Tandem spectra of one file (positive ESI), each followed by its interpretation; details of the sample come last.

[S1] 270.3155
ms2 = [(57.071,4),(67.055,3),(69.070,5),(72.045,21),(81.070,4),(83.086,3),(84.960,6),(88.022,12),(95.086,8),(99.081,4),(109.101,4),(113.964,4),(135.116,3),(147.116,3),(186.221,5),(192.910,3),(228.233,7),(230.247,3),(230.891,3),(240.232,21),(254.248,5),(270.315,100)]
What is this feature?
Tentative composition C18H40N+. Observed at 1192 s.

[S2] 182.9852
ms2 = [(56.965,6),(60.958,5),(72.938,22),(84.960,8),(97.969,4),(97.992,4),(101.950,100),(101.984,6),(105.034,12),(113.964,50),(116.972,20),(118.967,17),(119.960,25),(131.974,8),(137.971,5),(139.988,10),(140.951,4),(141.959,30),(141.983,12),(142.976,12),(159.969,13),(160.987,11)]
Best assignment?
Likely inorganic or metal-containing ion. Estimated probability 0.80. Observed at 1191 s.

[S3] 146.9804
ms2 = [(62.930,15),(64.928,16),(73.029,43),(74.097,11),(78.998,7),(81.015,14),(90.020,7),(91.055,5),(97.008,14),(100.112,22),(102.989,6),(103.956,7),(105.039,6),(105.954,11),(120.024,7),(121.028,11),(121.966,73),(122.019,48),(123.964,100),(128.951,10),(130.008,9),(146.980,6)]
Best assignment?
Formula: undetermined. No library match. Observed at 1191 s.

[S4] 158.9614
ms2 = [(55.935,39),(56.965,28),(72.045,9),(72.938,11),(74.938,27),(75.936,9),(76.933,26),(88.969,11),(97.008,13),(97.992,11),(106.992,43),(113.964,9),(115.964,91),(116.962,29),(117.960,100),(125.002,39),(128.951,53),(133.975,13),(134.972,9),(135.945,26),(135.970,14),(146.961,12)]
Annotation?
Likely inorganic or metal-containing ion. Estimated probability 0.80. Observed at 1190 s.

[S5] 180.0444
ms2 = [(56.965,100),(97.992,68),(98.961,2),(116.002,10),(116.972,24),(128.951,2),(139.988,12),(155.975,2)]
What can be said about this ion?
Reads as calcium adduct ion (CaC6H10N3O+). Estimated probability 0.94. Observed at 1192 s.

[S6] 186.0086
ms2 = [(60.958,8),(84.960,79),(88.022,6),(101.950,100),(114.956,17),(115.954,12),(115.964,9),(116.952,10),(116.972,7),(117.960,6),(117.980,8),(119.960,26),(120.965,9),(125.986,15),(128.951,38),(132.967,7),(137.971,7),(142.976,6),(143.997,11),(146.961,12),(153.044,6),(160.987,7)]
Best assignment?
Likely inorganic or metal-containing ion. Estimated probability 0.80. Observed at 1194 s.

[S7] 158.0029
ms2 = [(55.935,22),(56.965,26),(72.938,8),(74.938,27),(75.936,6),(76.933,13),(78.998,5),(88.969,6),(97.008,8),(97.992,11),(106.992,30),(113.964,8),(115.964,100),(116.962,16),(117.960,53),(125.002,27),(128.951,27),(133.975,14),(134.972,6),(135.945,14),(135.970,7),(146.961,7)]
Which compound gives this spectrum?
Likely inorganic or metal-containing ion. Estimated probability 0.80. Observed at 1190 s.

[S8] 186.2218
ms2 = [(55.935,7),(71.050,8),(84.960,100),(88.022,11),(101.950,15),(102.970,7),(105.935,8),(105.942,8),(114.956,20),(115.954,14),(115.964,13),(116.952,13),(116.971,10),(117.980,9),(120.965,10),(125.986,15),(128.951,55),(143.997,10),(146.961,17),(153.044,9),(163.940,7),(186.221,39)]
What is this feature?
Likely inorganic or metal-containing ion. Estimated probability 0.80. Observed at 1192 s.

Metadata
Sample origin: Nelumbo nucifera
Mass spectrometer: Q Exactive
Study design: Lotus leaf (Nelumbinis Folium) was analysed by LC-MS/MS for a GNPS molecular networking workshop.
Material: leaf
Method: Q Exactive
Data set: Workshop molecular network
